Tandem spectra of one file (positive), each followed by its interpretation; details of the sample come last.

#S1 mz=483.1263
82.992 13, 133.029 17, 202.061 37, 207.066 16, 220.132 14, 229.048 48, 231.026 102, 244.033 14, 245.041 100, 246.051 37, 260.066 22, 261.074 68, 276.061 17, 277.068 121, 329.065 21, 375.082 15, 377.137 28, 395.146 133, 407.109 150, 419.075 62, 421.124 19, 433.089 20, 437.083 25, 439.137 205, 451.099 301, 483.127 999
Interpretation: Likely formula C23H24O10 ([M+Na]+, ion C23H24NaO10+). A better scan would help confirm this. Observed at 274 s.
Assigned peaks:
  133.029 = C8H5O2+
  202.061 = C10H11NaO3+•
  207.066 = C11H11O4+
  229.048 = C11H10NaO4+
  231.026 = C10H8NaO5+
  246.051 = C11H11NaO5+•
  261.074 = C12H14NaO5+
  329.065 = C15H14NaO7+
  377.137 = C21H22NaO5+
  395.146 = C21H24NaO6+
  439.137 = C22H24NaO8+
  483.127 = precursor

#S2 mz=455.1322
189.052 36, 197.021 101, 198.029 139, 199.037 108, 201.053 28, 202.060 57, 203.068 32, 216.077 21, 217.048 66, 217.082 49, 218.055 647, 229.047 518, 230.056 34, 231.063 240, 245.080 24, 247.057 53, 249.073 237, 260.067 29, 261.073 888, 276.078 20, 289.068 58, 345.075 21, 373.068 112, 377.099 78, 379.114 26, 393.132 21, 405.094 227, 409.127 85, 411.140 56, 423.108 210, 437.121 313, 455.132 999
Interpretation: Ion formula probably C22H24NaO9+. Observed at 273 s.
Assigned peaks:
  189.052 = C9H10NaO3+
  197.021 = C10H6NaO3+
  198.029 = C10H7NaO3+•
  199.037 = C10H8NaO3+
  217.048 = C10H10NaO4+
  218.055 = C10H11NaO4+•
  229.047 = C11H10NaO4+
  231.063 = C11H12NaO4+
  249.073 = C11H14NaO5+
  261.073 = C12H14NaO5+
  289.068 = C13H14NaO6+
  377.099 = C20H18NaO6+
  409.127 = C21H22NaO7+
  437.121 = C22H22NaO8+
  455.132 = precursor

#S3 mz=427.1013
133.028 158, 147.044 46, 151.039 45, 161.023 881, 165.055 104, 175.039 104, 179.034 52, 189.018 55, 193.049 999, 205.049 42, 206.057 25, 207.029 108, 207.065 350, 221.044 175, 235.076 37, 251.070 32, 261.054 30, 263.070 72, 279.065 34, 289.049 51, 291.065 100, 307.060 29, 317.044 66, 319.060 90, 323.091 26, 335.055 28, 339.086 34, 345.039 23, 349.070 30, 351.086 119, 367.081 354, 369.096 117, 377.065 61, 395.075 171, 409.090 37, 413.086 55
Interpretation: Ion formula probably C22H19O9+. A better scan would help confirm this. Observed at 273 s.
Assigned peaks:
  133.028 = C8H5O2+
  147.044 = C9H7O2+
  151.039 = C8H7O3+
  161.023 = C9H5O3+
  165.055 = C9H9O3+
  175.039 = C10H7O3+
  179.034 = C9H7O4+
  193.049 = C10H9O4+
  205.049 = C11H9O4+
  207.029 = C10H7O5+
  207.065 = C11H11O4+
  221.044 = C11H9O5+
  263.070 = C17H11O3+
  291.065 = C18H11O4+
  319.060 = C19H11O5+
  367.081 = C20H15O7+
  369.096 = C20H17O7+
  413.086 = C21H17O9+

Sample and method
Source: Stachytarpheta cayennensis
Acquired on: Q Exactive
Preparation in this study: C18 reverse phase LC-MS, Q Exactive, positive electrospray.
Sample metadata: latitude and longitude as deposited: 21.63 N, 158.04 W; method: C18 reverse phase, positive mode, Q Exactive; extract: methanol-water (4:1); material: plant
Data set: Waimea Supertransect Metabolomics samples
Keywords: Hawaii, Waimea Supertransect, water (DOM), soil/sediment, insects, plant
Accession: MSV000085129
